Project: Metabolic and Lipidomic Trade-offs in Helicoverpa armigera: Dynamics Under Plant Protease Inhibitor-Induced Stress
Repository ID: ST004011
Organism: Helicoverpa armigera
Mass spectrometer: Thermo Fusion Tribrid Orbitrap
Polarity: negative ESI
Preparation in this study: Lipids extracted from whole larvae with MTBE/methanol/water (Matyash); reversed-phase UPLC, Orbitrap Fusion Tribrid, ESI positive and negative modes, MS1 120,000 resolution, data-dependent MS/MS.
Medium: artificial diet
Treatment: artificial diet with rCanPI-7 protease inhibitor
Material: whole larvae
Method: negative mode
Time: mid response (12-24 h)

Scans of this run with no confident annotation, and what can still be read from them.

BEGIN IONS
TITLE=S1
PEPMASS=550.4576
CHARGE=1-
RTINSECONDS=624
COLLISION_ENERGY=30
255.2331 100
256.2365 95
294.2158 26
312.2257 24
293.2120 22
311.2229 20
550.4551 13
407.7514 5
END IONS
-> Composition C34H61O5-; not identified further. What was isolated is the M+1 isotope of that ion.

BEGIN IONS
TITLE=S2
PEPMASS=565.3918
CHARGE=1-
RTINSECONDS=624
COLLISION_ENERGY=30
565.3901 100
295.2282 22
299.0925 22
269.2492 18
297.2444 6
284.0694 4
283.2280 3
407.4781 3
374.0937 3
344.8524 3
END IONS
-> Likely formula C36H54O5 ([M-H]-, ion C36H53O5-). This scan alone may not settle the call. (p = 0.74).
Peak formulas, by exact mass: 565.3901 C36H53O5- (precursor); 299.0925 C17H15O5-; 297.2444 C18H33O3-; 295.2282 C18H31O3-; 284.0694 C16H12O5-•; 283.2280 C17H31O3-; 269.2492 C17H33O2-

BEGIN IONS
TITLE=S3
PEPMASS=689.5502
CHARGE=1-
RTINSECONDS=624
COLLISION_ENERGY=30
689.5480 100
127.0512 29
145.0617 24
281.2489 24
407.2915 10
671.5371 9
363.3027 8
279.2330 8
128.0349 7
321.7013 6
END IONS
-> Likely formula C41H74N2O6 ([M-H]-, ion C41H73N2O6-). (p = 0.87).
Structure candidates for C41H74N2O6 [M-H]-, most likely first: CCCCCCCCC=CCCCCCCCC(=O)OCCCCCCCCC=CCCCCCCCC(=O)NC(CCC(N)=O)C(=O)O (in silico) 0.07; CCCCCCCCC=CCCCCCCCC(=O)OC(CC=CCCCCCCCC(=O)NC(CCC(N)=O)C(=O)O)CCCCCC (in silico) 0.07; CCCCCCCCC=CCCCCCCCC(=O)OC(C)CCCCCCC=CCCCCCCCC(=O)NC(CCC(N)=O)C(=O)O (in silico) 0.05; other 0.81
Peak formulas, by exact mass: 689.5480 C41H73N2O6- (precursor); 671.5371 C41H71N2O5- (loss of H2O); 407.2915 C23H39N2O4-; 363.3027 C22H39N2O2-; 281.2489 C18H33O2-; 279.2330 C18H31O2-; 145.0617 C5H9N2O3-; 128.0349 C5H6NO3-; 127.0512 C5H7N2O2-

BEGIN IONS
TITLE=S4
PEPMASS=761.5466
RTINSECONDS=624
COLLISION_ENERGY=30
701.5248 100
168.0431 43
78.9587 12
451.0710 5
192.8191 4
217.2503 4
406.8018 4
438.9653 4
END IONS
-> Likely formula C39H77N2O7P ([M+HCOO]-, ion C40H78N2O9P-). (p = 0.95).
Peak formulas, by exact mass: 701.5248 C38H74N2O7P- (loss of C2H4O2); 168.0431 C4H11NO4P-; 78.9587 O3P-

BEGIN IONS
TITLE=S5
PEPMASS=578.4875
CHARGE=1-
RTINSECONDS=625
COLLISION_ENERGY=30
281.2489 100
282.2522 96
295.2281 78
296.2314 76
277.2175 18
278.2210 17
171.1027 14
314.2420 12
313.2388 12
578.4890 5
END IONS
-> Composition C36H65O5-; not identified further. Likely class: Fatty Acyls. What was isolated is the M+1 isotope of that ion. (p = 0.98)

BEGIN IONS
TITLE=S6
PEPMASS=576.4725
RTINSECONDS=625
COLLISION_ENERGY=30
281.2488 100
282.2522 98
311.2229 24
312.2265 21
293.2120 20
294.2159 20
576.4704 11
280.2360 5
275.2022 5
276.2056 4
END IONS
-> Likely formula C36H64O5 ([M-H]-, ion C36H63O5-). What was isolated is the M+1 isotope of that ion. (p = 0.79)

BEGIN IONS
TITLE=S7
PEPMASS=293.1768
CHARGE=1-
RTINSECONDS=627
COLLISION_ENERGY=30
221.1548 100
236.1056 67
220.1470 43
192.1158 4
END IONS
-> Tentative formulas, best first: C17H25O4-, score 0.86. If right, neutral C15H22O2, [M+CH3COO]-. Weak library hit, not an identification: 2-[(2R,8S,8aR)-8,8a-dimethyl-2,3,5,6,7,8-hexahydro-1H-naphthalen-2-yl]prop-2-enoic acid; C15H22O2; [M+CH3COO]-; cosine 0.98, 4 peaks.

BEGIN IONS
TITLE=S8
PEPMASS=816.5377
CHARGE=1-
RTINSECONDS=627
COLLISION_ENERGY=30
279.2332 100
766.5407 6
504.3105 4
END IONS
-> Best ion formula, uncertain: C44H80ClNO8P-. (p = 0.66).
Peak formulas, by exact mass: 279.2332 C18H31O2-
